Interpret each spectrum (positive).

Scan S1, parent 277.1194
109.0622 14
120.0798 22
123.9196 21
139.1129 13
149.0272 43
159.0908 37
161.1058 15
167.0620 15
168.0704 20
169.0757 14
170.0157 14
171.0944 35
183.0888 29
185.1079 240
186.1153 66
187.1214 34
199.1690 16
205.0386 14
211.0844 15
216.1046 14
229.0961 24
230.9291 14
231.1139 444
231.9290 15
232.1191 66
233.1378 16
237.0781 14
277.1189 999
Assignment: Tentative composition C14H17N2O4+. This scan alone may not settle the call. Eluted at 161 s.

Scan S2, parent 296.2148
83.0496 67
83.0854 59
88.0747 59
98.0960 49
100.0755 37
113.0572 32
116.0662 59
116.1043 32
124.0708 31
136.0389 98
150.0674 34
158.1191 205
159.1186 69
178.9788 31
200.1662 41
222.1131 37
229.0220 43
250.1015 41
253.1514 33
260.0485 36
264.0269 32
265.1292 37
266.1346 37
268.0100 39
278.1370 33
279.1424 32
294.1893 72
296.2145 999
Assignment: Low-mass fragments fit 98.0960 C6H12N+, 88.0747 C4H10NO+, 83.0854 C6H11+, 83.0496 C5H7O+. Eluted at 173 s.

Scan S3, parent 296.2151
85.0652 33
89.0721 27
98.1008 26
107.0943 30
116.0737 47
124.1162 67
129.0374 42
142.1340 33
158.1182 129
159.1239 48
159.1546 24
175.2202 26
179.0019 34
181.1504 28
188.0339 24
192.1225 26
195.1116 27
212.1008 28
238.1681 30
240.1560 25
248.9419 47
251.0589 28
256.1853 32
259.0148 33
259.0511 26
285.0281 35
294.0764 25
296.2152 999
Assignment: Low-mass fragments fit 85.0652 C5H9O+. Eluted at 167 s.

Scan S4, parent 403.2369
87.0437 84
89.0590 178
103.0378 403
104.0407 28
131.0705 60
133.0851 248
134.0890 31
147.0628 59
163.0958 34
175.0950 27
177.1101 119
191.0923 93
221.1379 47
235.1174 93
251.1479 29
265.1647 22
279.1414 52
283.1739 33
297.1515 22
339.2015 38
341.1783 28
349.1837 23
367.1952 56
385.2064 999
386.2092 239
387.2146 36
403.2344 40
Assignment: Probably not a sample metabolite as such: magnesium adduct ion, MgC14H36N4O6Na+. Confidence 0.73. Eluted at 159 s.

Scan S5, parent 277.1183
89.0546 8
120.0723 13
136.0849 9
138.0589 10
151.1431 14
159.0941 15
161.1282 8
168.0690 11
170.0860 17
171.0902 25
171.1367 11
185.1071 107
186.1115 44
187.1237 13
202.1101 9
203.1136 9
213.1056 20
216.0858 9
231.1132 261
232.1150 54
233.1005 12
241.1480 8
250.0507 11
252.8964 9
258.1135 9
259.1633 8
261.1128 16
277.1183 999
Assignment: Likely formula C14H16N2O4 ([M+H]+, ion C14H17N2O4+). This scan alone may not settle the call. Confidence 0.77. Eluted at 162 s.
Assigned peaks: m/z 171.0902 C11H11N2+ | m/z 185.1071 C12H13N2+ (C2H4O4 lost) | m/z 187.1237 C12H15N2+ (C2H2O4 lost) | m/z 231.1132 C13H15N2O2+ (CH2O2 lost) | m/z 277.1183 precursor

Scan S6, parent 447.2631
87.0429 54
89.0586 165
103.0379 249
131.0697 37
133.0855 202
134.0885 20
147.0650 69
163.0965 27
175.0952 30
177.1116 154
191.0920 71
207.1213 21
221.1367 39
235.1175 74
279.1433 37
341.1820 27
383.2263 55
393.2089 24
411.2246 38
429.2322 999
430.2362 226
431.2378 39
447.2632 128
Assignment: Low-mass fragments fit 103.0379 C4H7O3+, 89.0586 C4H9O2+, 87.0429 C4H7O2+. Often a marker: 89.0586 (polyethylene glycol unit); isomers are possible. Eluted at 165 s.

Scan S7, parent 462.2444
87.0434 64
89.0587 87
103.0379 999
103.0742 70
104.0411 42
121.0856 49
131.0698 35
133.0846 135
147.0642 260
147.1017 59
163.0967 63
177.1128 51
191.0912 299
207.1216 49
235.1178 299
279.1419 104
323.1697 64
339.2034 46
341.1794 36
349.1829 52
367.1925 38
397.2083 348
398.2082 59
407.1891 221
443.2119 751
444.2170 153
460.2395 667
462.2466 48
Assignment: Low-mass fragments fit 147.1017 C7H15O3+, 103.0379 C4H7O3+, 89.0587 C4H9O2+, 87.0434 C4H7O2+. Eluted at 168 s.

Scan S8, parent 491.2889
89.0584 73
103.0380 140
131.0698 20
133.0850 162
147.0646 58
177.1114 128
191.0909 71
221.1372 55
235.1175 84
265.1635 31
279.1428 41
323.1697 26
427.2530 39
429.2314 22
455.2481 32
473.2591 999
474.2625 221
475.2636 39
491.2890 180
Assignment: Tentative composition C28H44O5P+. The call may need more than this one scan. Eluted at 173 s.

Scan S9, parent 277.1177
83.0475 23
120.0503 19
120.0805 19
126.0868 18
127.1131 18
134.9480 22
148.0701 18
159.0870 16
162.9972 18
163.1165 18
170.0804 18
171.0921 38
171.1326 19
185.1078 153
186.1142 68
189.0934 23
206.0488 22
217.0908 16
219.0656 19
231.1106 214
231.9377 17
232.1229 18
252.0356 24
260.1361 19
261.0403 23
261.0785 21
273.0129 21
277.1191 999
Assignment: Likely formula C14H16N2O4 ([M+H]+, ion C14H17N2O4+). Eluted at 164 s.

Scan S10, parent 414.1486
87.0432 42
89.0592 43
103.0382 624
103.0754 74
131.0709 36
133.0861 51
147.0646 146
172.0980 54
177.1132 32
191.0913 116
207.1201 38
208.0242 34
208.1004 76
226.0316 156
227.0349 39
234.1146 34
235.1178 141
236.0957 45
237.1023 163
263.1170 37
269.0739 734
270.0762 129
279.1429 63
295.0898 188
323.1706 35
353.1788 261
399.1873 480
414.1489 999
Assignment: Likely formula C21H23N3O4S ([M+H]+, ion C21H24N3O4S+). Likely class: Benzothiazepines. Confidence 0.87. Eluted at 160 s.
Assigned peaks: m/z 87.0432 C4H7O2+ | m/z 103.0382 C4H7O3+ | m/z 103.0754 C5H11O2+ | m/z 131.0709 C6H11O3+ | m/z 147.0646 C6H11O4+ | m/z 207.1201 C13H19S+ | m/z 226.0316 C13H8NOS+ | m/z 236.0957 C9H18NO4S+ | m/z 237.1023 C15H13N2O+ | m/z 263.1170 C17H15N2O+ | m/z 269.0739 C15H13N2OS+ | m/z 295.0898 C17H15N2OS+ | m/z 414.1489 precursor

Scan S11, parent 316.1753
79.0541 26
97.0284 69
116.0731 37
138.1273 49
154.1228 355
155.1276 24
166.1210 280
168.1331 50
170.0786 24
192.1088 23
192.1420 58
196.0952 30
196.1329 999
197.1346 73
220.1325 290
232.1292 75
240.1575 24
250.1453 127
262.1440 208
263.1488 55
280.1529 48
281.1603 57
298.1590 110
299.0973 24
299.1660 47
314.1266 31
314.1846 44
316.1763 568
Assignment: Likely formula C15H25NO6 ([M+H]+, ion C15H26NO6+). Confidence 0.84. Eluted at 167 s.
Assigned peaks: m/z 97.0284 C5H5O2+ | m/z 138.1273 C9H16N+ | m/z 154.1228 C9H16NO+ | m/z 196.1329 C11H18NO2+ | m/z 220.1325 C13H18NO2+ (C2H8O4 lost) | m/z 262.1440 C15H20NO3+ (3 H2O lost) | m/z 280.1529 C15H22NO4+ (2 H2O lost) | m/z 316.1763 precursor

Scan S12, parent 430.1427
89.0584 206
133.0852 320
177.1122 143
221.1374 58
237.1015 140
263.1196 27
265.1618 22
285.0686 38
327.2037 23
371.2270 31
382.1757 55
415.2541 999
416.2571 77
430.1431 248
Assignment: The ion is C21H24N3O5S+. This scan alone may not settle the call. Eluted at 163 s.

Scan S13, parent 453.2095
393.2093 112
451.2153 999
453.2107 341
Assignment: Tentative composition C24H31F2O6+. This scan alone may not settle the call. Some main peaks are unassigned, so the spectrum may be mixed. Eluted at 165 s.

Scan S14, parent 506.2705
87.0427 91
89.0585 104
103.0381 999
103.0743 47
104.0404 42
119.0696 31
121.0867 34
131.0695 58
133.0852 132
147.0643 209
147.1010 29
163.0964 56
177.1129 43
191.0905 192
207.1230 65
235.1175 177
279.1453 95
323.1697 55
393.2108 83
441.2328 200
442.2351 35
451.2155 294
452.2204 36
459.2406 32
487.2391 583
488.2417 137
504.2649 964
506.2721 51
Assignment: Low-mass fragments fit 103.0381 C4H7O3+, 89.0585 C4H9O2+. Eluted at 174 s.

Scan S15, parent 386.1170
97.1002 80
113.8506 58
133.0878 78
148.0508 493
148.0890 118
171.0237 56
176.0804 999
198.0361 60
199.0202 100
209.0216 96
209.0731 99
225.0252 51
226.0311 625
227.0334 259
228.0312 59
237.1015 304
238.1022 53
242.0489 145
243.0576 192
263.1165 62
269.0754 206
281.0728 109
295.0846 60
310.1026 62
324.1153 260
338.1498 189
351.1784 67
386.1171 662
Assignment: Ranked ion formulas (unconfirmed): C19H20N3O4S+, score 0.77. The first would be C19H19N3O4S as [M+H]+. If C19H20N3O4S+: main product ions: 338.1498 C19H20N3O3+, 324.1153 C18H18N3OS+, 281.0728 C16H13N2OS+, 269.0754 C15H13N2OS+, 263.1165 C17H15N2O+, 243.0576 C13H11N2OS+, 242.0489 C10H12NO4S+, 237.1015 C15H13N2O+, 228.0312 C9H10NO4S+, 226.0311 C13H8NOS+, 209.0731 C10H13N2OS+, 199.0202 C12H7OS+, 198.0361 C12H8NS+, 176.0804 C9H10N3O+, 148.0508 C7H6N3O+, 97.1002 C7H13+. Eluted at 170 s.

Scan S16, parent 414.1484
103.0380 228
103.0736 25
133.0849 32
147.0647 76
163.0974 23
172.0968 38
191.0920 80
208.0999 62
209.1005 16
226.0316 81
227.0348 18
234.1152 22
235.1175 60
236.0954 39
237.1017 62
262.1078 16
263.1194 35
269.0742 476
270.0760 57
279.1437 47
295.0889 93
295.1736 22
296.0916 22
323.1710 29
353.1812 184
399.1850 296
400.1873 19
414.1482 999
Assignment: Likely formula C21H23N3O4S ([M+H]+, ion C21H24N3O4S+). Likely class: Benzothiazepines. Confidence 0.87. Eluted at 159 s.
Assigned peaks: m/z 103.0380 C4H7O3+ | m/z 147.0647 C6H11O4+ | m/z 172.0968 C8H14NO3+ | m/z 226.0316 C13H8NOS+ | m/z 236.0954 C9H18NO4S+ | m/z 237.1017 C15H13N2O+ | m/z 263.1194 C14H19N2OS+ | m/z 269.0742 C15H13N2OS+ | m/z 295.0889 C17H15N2OS+ | m/z 414.1482 precursor

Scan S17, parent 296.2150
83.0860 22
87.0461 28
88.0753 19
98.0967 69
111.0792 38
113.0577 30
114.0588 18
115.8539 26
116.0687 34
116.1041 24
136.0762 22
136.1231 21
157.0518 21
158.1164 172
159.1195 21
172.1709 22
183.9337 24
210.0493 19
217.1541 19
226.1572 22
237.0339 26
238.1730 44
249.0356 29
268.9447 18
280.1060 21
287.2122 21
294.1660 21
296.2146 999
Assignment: Low-mass fragments fit 98.0967 C6H12N+, 88.0753 C4H10NO+, 83.0860 C6H11+. Eluted at 169 s.

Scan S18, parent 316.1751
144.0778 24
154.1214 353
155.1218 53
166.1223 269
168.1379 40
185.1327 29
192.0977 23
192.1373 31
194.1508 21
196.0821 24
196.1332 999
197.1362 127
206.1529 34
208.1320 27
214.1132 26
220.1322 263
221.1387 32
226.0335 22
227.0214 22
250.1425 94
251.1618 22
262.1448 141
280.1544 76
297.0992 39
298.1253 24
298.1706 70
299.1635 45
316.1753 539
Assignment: Likely formula C15H25NO6 ([M+H]+, ion C15H26NO6+). Confidence 0.83. Eluted at 166 s.
Assigned peaks: m/z 154.1214 C9H16NO+ | m/z 166.1223 C10H16NO+ | m/z 168.1379 C10H18NO+ | m/z 196.1332 C11H18NO2+ | m/z 220.1322 C13H18NO2+ (C2H8O4 lost) | m/z 250.1425 C14H20NO3+ (CH6O3 lost) | m/z 262.1448 C15H20NO3+ (3 H2O lost) | m/z 280.1544 C15H22NO4+ (2 H2O lost) | m/z 316.1753 precursor

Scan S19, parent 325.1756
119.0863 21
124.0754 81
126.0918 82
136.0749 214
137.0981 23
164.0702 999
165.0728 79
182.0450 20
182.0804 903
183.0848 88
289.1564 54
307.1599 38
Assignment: Tentative composition C16H25N2O5+. This ion alone may not settle the call. Confidence 0.75. Eluted at 175 s.
Assigned peaks: m/z 124.0754 C7H10NO+ | m/z 126.0918 C7H12NO+ | m/z 136.0749 C8H10NO+ | m/z 164.0702 C9H10NO2+ | m/z 182.0804 C9H12NO3+

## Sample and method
Sample origin: Homo sapiens
Acquired on: maXis
Preparation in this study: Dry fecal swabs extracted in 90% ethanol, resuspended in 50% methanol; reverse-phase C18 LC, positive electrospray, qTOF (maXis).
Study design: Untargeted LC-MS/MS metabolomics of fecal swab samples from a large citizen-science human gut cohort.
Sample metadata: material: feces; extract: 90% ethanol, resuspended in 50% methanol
Data set: AmericanGut3K dataset
Tags: Fecal
